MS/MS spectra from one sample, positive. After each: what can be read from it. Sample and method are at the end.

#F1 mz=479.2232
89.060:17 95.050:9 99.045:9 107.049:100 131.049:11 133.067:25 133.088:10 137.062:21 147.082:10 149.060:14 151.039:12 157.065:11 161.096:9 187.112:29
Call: Small ions: 107.049 C7H7O+, 99.045 C5H7O2+, 95.050 C6H7O+, 89.060 C4H9O2+. Commonly read as 89.060 (polyethylene glycol unit), though other structures fit. Eluted at 2.9 min.

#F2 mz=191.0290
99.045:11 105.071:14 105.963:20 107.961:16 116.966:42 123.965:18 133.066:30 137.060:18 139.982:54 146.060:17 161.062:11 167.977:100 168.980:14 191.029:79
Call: Likely calcium adduct ion: CaC5H13NO2S+. Estimated probability 0.54. Eluted at 0.9 min.

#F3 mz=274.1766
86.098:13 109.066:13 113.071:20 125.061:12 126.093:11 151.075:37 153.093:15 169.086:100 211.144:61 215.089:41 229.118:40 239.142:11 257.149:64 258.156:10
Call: Neutral losses: C2H7N to 229.118. Formula candidates: C12H24N3O4+, score 0.87. Top candidate: [M+H]+ of C12H23N3O4. Under C12H24N3O4+: main product ions: 257.149 C12H21N2O4+, 229.118 C10H17N2O4+, 211.144 C11H19N2O2+, 169.086 C9H13O3+, 151.075 C9H11O2+, 113.071 C5H9N2O+. Eluted at 0.7 min.

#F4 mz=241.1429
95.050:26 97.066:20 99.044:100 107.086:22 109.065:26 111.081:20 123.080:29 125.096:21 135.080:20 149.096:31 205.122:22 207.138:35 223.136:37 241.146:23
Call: Likely formula C13H20O4 ([M+H]+, ion C13H21O4+). Estimated probability 0.84. Eluted at 2.1 min.
Assigned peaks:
- 95.050 C6H7O+
- 99.044 C5H7O2+
- 107.086 C8H11+
- 109.065 C7H9O+
- 111.081 C7H11O+
- 149.096 C10H13O+
- 205.122 C13H17O2+
- 241.146 precursor

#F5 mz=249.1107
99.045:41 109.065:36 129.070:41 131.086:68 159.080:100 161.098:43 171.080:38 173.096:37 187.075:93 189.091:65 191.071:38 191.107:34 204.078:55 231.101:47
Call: Neutral losses: H2O to 231.101, C2H4O2 to 189.091. Formula candidates: C14H17O4+, score 0.84. Under C14H17O4+: main product ions: 231.101 C14H15O3+, 191.107 C12H15O2+, 191.071 C11H11O3+, 189.091 C12H13O2+, 187.075 C12H11O2+, 173.096 C12H13O+, 171.080 C12H11O+, 159.080 C11H11O+, 131.086 C10H11+, 129.070 C10H9+, 109.065 C7H9O+, 99.045 C5H7O2+. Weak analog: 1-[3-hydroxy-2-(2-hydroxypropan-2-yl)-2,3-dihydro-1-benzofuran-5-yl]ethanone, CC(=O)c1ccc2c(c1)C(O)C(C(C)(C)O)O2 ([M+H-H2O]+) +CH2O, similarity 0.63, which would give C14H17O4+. Eluted at 2.0 min.

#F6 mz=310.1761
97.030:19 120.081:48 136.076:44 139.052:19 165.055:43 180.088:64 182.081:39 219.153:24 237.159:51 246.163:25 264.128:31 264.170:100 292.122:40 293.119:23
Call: Neutral losses: CH2O2 to 264.170. Small ions: 120.081 C8H10N+. Commonly read as 120.081 (phenylalanine immonium), though other structures fit. Eluted at 0.6 min.

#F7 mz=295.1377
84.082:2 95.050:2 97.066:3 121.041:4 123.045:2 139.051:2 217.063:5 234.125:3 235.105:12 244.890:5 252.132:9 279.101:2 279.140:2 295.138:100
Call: Neutral losses: HNCO to 252.132. Small ions: 123.045 C7H7O2+, 97.066 C6H9O+. Eluted at 0.7 min.

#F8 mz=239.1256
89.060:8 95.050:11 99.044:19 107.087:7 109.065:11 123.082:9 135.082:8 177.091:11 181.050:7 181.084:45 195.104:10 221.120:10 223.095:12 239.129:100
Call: Small ions: 99.044 C5H7O2+, 89.060 C4H9O2+. Commonly read as 89.060 (polyethylene glycol unit), though other structures fit. Eluted at 1.7 min.

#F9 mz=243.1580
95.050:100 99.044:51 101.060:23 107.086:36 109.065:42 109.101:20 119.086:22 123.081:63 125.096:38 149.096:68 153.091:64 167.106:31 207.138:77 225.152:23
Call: Neutral losses: 2 H2O to 207.138. Small ions: 109.101 C8H13+, 109.065 C7H9O+, 107.086 C8H11+, 101.060 C5H9O2+, 99.044 C5H7O2+, 95.050 C6H7O+. Eluted at 2.1 min.

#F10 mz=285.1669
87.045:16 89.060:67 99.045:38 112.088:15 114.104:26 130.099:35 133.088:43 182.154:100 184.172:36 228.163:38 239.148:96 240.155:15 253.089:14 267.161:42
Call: Small ions: 89.060 C4H9O2+. Commonly read as 89.060 (polyethylene glycol unit), though other structures fit. Eluted at 1.2 min.

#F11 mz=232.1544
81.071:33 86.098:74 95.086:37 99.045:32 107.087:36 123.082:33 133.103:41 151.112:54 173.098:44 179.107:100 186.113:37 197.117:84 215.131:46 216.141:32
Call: Ion formula C11H22NO4+; adduct and structure open. A better scan would help confirm this. Eluted at 2.1 min.

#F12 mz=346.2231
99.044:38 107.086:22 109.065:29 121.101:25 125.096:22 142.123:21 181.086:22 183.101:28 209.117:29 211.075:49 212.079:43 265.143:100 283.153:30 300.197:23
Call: Tentative composition C17H32NO6+. This spectrum alone may not be enough to confirm it. Estimated probability 0.60. Eluted at 2.5 min.
Assigned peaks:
- 99.044 C5H7O2+
- 107.086 C8H11+
- 109.065 C7H9O+
- 121.101 C9H13+
- 181.086 C10H13O3+
- 183.101 C10H15O3+
- 265.143 C15H21O4+
- 283.153 C15H23O5+

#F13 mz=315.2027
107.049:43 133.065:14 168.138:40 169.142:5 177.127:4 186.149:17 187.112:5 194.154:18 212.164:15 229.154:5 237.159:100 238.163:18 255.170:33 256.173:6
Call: Small ions: 107.049 C7H7O+. Formula candidates: C14H27N4O4+, score 0.33. Eluted at 2.8 min.

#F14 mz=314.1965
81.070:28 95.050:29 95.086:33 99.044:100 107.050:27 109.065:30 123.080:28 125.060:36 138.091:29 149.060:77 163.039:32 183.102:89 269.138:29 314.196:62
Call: Tentative composition C16H28NO5+. Estimated probability 0.81. Eluted at 2.8 min.
Assigned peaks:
- 81.070 C6H9+
- 95.050 C6H7O+
- 95.086 C7H11+
- 99.044 C5H7O2+
- 107.050 C7H7O+
- 109.065 C7H9O+
- 125.060 C7H9O2+
- 138.091 C8H12NO+
- 149.060 C9H9O2+
- 163.039 C9H7O3+
- 183.102 C10H15O3+
- 269.138 C14H21O5+
- 314.196 precursor

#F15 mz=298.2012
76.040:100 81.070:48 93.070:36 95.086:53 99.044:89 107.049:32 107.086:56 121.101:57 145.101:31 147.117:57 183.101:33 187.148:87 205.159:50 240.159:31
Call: Tentatively the lipid FA 14:2;O amide of glycine (C16H27NO4, [M+H]+). Estimated probability 0.55. Eluted at 2.7 min.
Assigned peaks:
- 76.040 C2H6NO2+
- 81.070 C6H9+
- 93.070 C7H9+
- 95.086 C7H11+
- 99.044 C5H7O2+
- 107.049 C7H7O+
- 107.086 C8H11+
- 121.101 C9H13+
- 145.101 C11H13+
- 147.117 C11H15+
- 183.101 C10H15O3+
- 187.148 C14H19+
- 205.159 C14H21O+
- 240.159 C13H22NO3+

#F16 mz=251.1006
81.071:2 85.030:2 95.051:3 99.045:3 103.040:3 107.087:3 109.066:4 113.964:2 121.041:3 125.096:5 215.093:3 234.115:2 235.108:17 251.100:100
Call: Tentative composition C10H16N2NaO4+. Another ion of the same compound would help confirm this. Eluted at 0.7 min.

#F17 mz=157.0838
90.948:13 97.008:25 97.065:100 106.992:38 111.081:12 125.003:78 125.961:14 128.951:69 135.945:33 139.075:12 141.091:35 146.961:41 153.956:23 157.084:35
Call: Tentative composition C6H14NaO3+. This spectrum alone may not be enough to confirm it. Much of the strong signal is not assigned to this ion. Eluted at 0.8 min.

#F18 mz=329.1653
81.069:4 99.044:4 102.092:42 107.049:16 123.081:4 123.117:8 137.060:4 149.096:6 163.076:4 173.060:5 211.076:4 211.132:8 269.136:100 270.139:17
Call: Small ions: 123.117 C9H15+, 107.049 C7H7O+, 102.092 C5H12NO+. Eluted at 2.2 min.

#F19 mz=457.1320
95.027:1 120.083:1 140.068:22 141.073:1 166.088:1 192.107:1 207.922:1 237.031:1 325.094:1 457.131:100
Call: Tentative composition C18H26NaO12+. Another ion of the same compound would help confirm this. Eluted at 0.6 min.

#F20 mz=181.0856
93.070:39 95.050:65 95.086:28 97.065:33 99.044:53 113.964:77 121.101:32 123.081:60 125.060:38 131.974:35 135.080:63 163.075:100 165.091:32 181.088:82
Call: Neutral losses: H2O to 163.075, C3H2O3 to 95.086. Small ions: 125.060 C7H9O2+, 121.101 C9H13+, 99.044 C5H7O2+, 97.065 C6H9O+, 95.086 C7H11+, 95.050 C6H7O+, 93.070 C7H9+. Eluted at 1.9 min.

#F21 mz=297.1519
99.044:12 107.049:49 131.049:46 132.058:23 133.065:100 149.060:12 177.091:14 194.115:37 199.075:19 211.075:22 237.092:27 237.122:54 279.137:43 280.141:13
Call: Small ions: 107.049 C7H7O+, 99.044 C5H7O2+. Eluted at 2.2 min.

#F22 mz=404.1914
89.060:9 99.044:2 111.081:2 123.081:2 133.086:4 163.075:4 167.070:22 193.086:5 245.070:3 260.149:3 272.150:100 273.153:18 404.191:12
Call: Likely formula C19H25N5O5 ([M+H]+, ion C19H26N5O5+). Estimated probability 0.84. Eluted at 2.8 min.
Assigned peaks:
- 163.075 C10H11O2+
- 167.070 C9H11O3+
- 193.086 C11H13O3+
- 272.150 C14H18N5O+
- 404.191 precursor
Possible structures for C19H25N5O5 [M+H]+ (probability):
- CCCCCC(=O)Cc1cnc2c3ncn(C4OC(CO)C(O)C4O)c3ncn12 (in silico): 18%
- Nc1nc(C#CCCCC2(O)CCC2)nc2c1ncn2C1OC(CO)C(O)C1O: 3%
- other: 79%

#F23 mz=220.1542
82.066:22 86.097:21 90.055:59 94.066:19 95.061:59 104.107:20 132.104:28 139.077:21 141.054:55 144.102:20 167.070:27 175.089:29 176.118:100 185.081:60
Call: Ion formula C10H22NO4+; adduct and structure open. Another ion of the same compound would help confirm this. Much of the strong signal is not assigned to this ion. Eluted at 0.6 min.

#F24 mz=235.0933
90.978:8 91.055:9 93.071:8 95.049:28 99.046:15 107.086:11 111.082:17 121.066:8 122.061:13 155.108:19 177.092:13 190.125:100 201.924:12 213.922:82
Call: Small ions: 107.086 C8H11+, 95.049 C6H7O+, 91.055 C7H7+. Eluted at 1.4 min.

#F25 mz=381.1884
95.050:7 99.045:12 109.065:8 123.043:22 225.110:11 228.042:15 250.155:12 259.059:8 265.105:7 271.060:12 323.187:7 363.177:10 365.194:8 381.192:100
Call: Tentative composition C20H29O7+. This spectrum alone may not be enough to confirm it. Estimated probability 0.62. Eluted at 2.8 min.
Assigned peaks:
- 95.050 C6H7O+
- 99.045 C5H7O2+
- 109.065 C7H9O+
- 123.043 C7H7O2+
- 323.187 C18H27O5+
- 381.192 precursor

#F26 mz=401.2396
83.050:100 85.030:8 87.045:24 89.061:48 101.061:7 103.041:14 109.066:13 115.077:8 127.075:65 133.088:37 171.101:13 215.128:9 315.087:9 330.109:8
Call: Likely formula C17H36O10 ([M+H]+, ion C17H37O10+). A better scan would help confirm this. Estimated probability 0.78. Eluted at 2.0 min.
Assigned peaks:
- 83.050 C5H7O+
- 87.045 C4H7O2+
- 127.075 C7H11O2+
- 171.101 C9H15O3+
- 215.128 C11H19O4+

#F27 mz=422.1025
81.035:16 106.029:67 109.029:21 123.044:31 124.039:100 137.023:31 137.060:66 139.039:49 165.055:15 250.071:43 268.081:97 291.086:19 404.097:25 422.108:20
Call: Small ions: 124.039 C6H6NO2+, 123.044 C7H7O2+, 109.029 C6H5O2+. Formula candidates: C23H17FNO6+, score 0.32. Eluted at 2.2 min.

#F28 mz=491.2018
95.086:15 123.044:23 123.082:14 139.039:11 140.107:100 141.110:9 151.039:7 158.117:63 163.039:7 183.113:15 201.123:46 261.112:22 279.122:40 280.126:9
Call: Likely formula C24H30N2O9 ([M+H]+, ion C24H31N2O9+). Estimated probability 0.81. Eluted at 1.8 min.
Assigned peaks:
- 95.086 C7H11+
- 123.044 C7H7O2+
- 139.039 C7H7O3+
- 140.107 C8H14NO+
- 151.039 C8H7O3+
- 158.117 C8H16NO2+
- 163.039 C9H7O3+
- 183.113 C9H15N2O2+
- 201.123 C9H17N2O3+
- 261.112 C15H17O4+
- 279.122 C15H19O5+

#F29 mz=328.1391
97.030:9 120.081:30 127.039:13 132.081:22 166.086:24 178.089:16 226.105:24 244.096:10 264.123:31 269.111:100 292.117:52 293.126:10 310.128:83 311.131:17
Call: Likely formula C15H21NO7 ([M+H]+, ion C15H22NO7+). Estimated probability 0.94. Eluted at 0.6 min.
Assigned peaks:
- 120.081 C8H10N+
- 127.039 C6H7O3+
- 132.081 C9H10N+
- 166.086 C9H12NO2+
- 244.096 C14H14NO3+
- 264.123 C14H18NO4+
- 292.117 C15H18NO5+
- 293.126 C15H19NO5+•
- 310.128 C15H20NO6+
Possible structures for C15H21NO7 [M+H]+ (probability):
- O=CC(NC(Cc1ccccc1)C(=O)O)C(O)C(O)C(O)CO: 14%
- NC(Cc1ccccc1)C(=O)OC(C=O)C(O)C(O)C(O)CO: 4%
- other: 82%

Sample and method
Source given for the study: environmental samples
Instrument: Q Exactive
Run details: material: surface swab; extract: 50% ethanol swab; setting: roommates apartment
Study: MS Human Habitat Group 4
MassIVE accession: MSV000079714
